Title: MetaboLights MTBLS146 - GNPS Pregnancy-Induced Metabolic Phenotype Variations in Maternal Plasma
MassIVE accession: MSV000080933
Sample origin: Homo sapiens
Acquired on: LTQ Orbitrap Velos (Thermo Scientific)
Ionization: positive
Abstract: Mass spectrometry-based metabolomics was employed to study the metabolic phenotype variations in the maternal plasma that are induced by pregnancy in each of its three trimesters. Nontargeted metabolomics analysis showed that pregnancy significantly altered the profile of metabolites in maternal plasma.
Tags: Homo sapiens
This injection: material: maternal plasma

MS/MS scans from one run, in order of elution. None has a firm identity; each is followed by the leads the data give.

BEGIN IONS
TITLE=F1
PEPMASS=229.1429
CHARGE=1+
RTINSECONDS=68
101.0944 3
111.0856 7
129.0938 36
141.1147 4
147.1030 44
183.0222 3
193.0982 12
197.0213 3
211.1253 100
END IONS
Tentative composition C12H21O4+. A better scan would help confirm this. Some main peaks are unassigned, so the spectrum may be mixed.

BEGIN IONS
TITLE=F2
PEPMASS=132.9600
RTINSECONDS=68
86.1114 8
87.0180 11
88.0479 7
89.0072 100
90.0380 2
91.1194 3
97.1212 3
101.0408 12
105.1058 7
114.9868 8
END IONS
Likely inorganic or metal-containing ion. A better scan would help confirm this.

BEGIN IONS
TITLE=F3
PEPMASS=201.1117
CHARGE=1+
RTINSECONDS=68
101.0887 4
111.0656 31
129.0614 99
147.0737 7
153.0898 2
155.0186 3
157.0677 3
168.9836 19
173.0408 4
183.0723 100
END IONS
Tentative composition C10H17O4+. A better scan would help confirm this. Some main peaks are unassigned, so the spectrum may be mixed.
